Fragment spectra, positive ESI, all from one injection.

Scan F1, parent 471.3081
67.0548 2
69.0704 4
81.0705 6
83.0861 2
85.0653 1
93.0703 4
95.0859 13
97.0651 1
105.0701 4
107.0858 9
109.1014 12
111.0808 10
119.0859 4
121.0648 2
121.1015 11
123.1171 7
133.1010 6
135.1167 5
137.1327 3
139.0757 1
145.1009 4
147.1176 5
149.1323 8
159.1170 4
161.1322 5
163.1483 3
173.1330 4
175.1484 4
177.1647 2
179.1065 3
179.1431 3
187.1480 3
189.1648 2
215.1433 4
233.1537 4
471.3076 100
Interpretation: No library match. No formula scored well. Low-mass fragments fit 173.1330 C13H17+, 163.1483 C12H19+, 137.1327 C10H17+, 121.0648 C8H9O+, 119.0859 C9H11+, 111.0808 C7H11O+, 109.1014 C8H13+, 107.0858 C8H11+, 105.0701 C8H9+, 97.0651 C6H9O+, 95.0859 C7H11+, 93.0703 C7H9+, 85.0653 C5H9O+, 83.0861 C6H11+, 81.0705 C6H9+, 69.0704 C5H9+, 67.0548 C5H7+. RT = 405 s

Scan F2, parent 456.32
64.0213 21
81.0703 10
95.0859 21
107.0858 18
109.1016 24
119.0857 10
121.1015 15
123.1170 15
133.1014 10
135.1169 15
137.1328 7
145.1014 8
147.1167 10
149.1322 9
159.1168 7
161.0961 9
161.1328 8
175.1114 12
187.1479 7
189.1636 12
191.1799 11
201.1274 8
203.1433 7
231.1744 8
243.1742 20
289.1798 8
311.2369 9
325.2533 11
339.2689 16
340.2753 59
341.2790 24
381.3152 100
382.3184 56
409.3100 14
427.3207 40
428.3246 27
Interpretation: Best ion formula, uncertain: C29H43O4+. The selected precursor is its M+1 isotope peak. Confidence 0.88. RT = 388 s

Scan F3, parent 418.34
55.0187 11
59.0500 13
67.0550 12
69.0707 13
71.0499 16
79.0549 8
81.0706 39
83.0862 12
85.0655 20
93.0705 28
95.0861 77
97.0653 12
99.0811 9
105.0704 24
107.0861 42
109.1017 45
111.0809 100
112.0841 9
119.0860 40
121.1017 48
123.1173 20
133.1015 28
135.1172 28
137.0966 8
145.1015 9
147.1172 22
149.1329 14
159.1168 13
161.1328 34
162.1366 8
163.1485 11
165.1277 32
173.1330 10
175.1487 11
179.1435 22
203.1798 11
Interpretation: Best ion formula, uncertain: C27H45O3+. The selected precursor is its M+1 isotope peak. Confidence 0.74. RT = 413 s

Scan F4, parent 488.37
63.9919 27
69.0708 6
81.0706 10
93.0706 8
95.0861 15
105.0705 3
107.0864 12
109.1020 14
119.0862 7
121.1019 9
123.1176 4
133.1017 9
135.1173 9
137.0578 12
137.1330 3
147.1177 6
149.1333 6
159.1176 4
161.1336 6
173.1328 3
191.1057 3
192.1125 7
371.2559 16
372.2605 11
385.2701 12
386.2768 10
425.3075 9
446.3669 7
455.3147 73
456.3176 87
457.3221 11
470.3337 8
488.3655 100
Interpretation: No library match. No formula scored well. Low-mass fragments fit 119.0862 C9H11+, 109.1020 C8H13+, 107.0864 C8H11+, 95.0861 C7H11+, 93.0706 C7H9+, 81.0706 C6H9+. RT = 421 s

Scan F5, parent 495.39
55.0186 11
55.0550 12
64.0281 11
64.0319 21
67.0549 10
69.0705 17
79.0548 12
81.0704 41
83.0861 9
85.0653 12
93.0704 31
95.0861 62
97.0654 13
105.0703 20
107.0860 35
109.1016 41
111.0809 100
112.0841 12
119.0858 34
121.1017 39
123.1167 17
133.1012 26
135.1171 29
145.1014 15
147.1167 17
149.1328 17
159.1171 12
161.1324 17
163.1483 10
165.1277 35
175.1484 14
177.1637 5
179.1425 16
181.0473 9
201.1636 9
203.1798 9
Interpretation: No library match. No formula scored well. Low-mass fragments fit 165.1277 C11H17O+, 163.1483 C12H19+, 119.0858 C9H11+, 111.0809 C7H11O+, 109.1016 C8H13+, 107.0860 C8H11+, 105.0703 C8H9+, 97.0654 C6H9O+, 95.0861 C7H11+, 93.0704 C7H9+, 85.0653 C5H9O+, 83.0861 C6H11+, 81.0704 C6H9+, 79.0548 C6H7+, 69.0705 C5H9+, 67.0549 C5H7+, 55.0550 C4H7+, 55.0186 C3H3O+. RT = 418 s

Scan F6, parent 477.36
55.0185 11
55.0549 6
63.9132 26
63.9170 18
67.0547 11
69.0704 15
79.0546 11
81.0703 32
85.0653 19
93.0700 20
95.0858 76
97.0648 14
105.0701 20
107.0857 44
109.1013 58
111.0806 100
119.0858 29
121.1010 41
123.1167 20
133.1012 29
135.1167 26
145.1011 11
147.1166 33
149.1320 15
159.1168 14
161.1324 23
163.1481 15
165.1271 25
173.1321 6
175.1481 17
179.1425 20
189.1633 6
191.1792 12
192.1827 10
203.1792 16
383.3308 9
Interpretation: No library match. No formula scored well. Low-mass fragments fit 173.1321 C13H17+, 163.1481 C12H19+, 119.0858 C9H11+, 111.0806 C7H11O+, 109.1013 C8H13+, 107.0857 C8H11+, 105.0701 C8H9+, 97.0648 C6H9O+, 95.0858 C7H11+, 93.0700 C7H9+, 85.0653 C5H9O+, 81.0703 C6H9+, 79.0546 C6H7+, 69.0704 C5H9+, 67.0547 C5H7+, 55.0549 C4H7+, 55.0185 C3H3O+. RT = 408 s

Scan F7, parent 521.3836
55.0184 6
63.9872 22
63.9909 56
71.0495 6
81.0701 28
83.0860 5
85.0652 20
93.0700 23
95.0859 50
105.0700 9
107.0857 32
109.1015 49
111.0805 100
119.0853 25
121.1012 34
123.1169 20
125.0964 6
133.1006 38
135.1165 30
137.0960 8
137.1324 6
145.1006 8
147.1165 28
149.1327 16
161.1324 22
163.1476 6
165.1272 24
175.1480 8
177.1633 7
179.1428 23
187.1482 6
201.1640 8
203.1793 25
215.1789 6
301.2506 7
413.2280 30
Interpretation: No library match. No formula scored well. Low-mass fragments fit 137.1324 C10H17+, 125.0964 C8H13O+, 119.0853 C9H11+, 111.0805 C7H11O+, 109.1015 C8H13+, 107.0857 C8H11+, 105.0700 C8H9+, 95.0859 C7H11+, 93.0700 C7H9+, 85.0652 C5H9O+, 81.0701 C6H9+, 71.0495 C4H7O+, 55.0184 C3H3O+. RT = 387 s

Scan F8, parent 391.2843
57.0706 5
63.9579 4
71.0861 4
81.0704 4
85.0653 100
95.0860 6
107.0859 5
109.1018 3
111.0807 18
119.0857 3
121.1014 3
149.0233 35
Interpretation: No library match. No formula scored well. Low-mass fragments fit 111.0807 C7H11O+, 95.0860 C7H11+, 85.0653 C5H9O+. RT = 388 s

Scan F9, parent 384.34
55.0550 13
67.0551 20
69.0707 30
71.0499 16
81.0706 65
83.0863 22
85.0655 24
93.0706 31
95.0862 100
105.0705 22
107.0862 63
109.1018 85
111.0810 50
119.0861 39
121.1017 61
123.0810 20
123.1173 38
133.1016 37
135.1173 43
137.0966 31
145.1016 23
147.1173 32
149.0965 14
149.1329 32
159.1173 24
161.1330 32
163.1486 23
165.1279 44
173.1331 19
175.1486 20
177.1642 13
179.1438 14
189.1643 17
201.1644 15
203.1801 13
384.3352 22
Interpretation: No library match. No formula scored well. Low-mass fragments fit 173.1331 C13H17+, 165.1279 C11H17O+, 163.1486 C12H19+, 149.0965 C10H13O+, 137.0966 C9H13O+, 123.0810 C8H11O+, 119.0861 C9H11+, 111.0810 C7H11O+, 109.1018 C8H13+, 107.0862 C8H11+, 105.0705 C8H9+, 95.0862 C7H11+, 93.0706 C7H9+, 85.0655 C5H9O+, 83.0863 C6H11+, 81.0706 C6H9+, 71.0499 C4H7O+, 69.0707 C5H9+, 67.0551 C5H7+. RT = 416 s

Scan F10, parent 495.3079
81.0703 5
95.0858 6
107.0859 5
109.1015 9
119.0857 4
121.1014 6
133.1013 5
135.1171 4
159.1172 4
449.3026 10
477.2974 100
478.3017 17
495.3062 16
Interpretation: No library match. No formula scored well. Low-mass fragments fit 109.1015 C8H13+, 107.0859 C8H11+, 95.0858 C7H11+. RT = 389 s

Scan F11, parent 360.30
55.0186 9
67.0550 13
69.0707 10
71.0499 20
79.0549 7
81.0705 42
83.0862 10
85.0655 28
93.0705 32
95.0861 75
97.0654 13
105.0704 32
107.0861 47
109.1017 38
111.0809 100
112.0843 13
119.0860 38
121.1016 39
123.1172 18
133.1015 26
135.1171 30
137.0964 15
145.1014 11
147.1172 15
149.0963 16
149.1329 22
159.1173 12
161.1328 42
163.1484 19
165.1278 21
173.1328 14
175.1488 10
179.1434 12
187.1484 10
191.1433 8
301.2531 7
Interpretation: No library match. No formula scored well. Low-mass fragments fit 173.1328 C13H17+, 165.1278 C11H17O+, 163.1484 C12H19+, 149.0963 C10H13O+, 137.0964 C9H13O+, 119.0860 C9H11+, 111.0809 C7H11O+, 109.1017 C8H13+, 107.0861 C8H11+, 105.0704 C8H9+, 97.0654 C6H9O+, 95.0861 C7H11+, 93.0705 C7H9+, 85.0655 C5H9O+, 83.0862 C6H11+, 81.0705 C6H9+, 79.0549 C6H7+, 71.0499 C4H7O+, 69.0707 C5H9+, 67.0550 C5H7+, 55.0186 C3H3O+. RT = 413 s

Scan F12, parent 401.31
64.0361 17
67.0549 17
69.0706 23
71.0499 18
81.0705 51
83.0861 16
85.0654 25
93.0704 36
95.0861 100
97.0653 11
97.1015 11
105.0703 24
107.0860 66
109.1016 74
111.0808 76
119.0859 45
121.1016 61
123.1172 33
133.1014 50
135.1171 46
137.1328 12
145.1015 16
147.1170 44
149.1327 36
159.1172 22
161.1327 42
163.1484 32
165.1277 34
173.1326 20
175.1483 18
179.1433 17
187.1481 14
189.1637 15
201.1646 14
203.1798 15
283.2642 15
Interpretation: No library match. No formula scored well. Low-mass fragments fit 173.1326 C13H17+, 165.1277 C11H17O+, 163.1484 C12H19+, 137.1328 C10H17+, 119.0859 C9H11+, 111.0808 C7H11O+, 109.1016 C8H13+, 107.0860 C8H11+, 105.0703 C8H9+, 97.1015 C7H13+, 97.0653 C6H9O+, 95.0861 C7H11+, 93.0704 C7H9+, 85.0654 C5H9O+, 83.0861 C6H11+, 81.0705 C6H9+, 71.0499 C4H7O+, 69.0706 C5H9+, 67.0549 C5H7+. RT = 411 s

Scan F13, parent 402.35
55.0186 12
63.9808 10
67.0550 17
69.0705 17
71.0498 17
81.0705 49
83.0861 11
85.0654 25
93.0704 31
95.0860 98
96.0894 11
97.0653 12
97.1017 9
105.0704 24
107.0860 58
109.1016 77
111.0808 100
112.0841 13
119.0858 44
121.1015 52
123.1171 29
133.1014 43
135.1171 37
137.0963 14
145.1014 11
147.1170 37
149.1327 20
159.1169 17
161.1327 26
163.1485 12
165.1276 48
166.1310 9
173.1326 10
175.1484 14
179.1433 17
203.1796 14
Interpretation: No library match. No formula scored well. Low-mass fragments fit 173.1326 C13H17+, 165.1276 C11H17O+, 163.1485 C12H19+, 137.0963 C9H13O+, 119.0858 C9H11+, 111.0808 C7H11O+, 109.1016 C8H13+, 107.0860 C8H11+, 105.0704 C8H9+, 97.1017 C7H13+, 97.0653 C6H9O+, 95.0860 C7H11+, 93.0704 C7H9+, 85.0654 C5H9O+, 83.0861 C6H11+, 81.0705 C6H9+, 71.0498 C4H7O+, 69.0705 C5H9+, 67.0550 C5H7+, 55.0186 C3H3O+. RT = 415 s

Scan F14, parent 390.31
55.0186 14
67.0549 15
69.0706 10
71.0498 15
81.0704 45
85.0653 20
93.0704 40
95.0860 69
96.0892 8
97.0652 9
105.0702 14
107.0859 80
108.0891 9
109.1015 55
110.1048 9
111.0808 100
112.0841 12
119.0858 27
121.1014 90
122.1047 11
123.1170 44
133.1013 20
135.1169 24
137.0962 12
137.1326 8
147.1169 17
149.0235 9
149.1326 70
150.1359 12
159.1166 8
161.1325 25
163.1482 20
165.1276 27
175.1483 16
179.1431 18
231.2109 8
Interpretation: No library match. No formula scored well. Low-mass fragments fit 165.1276 C11H17O+, 163.1482 C12H19+, 137.1326 C10H17+, 137.0962 C9H13O+, 119.0858 C9H11+, 111.0808 C7H11O+, 109.1015 C8H13+, 107.0859 C8H11+, 105.0702 C8H9+, 97.0652 C6H9O+, 95.0860 C7H11+, 93.0704 C7H9+, 85.0653 C5H9O+, 81.0704 C6H9+, 71.0498 C4H7O+, 69.0706 C5H9+, 67.0549 C5H7+, 55.0186 C3H3O+. RT = 406 s

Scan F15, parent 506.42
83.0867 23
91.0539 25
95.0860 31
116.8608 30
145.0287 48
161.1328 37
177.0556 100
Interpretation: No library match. No formula scored well. Low-mass fragments fit 95.0860 C7H11+, 91.0539 C7H7+. Commonly read as 91.0539 (benzyl or tropylium), though other structures fit. RT = 408 s

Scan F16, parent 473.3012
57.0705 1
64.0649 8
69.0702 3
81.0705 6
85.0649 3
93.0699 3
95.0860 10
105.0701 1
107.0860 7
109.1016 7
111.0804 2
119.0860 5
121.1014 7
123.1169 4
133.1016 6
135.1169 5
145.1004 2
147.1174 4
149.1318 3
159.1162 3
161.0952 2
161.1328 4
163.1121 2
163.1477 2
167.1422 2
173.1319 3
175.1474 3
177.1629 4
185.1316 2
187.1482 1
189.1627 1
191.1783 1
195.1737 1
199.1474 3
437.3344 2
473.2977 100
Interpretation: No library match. No formula scored well. Low-mass fragments fit 163.1121 C11H15O+, 119.0860 C9H11+, 109.1016 C8H13+, 107.0860 C8H11+, 105.0701 C8H9+, 95.0860 C7H11+, 93.0699 C7H9+, 85.0649 C5H9O+, 81.0705 C6H9+, 69.0702 C5H9+, 57.0705 C4H9+. RT = 395 s

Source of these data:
Source: Euphorbiaceae
Instrument: Q-Exactive Plus
Preparation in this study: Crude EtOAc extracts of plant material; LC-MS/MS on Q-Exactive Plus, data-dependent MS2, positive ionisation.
Method: Q-Exactive Plus, ddMS2, positive mode
Material: plant crude extract
Setting: New Caledonia
Extract: ethyl acetate
Data set: New Caledonian Euphorbiaceae part2
Repository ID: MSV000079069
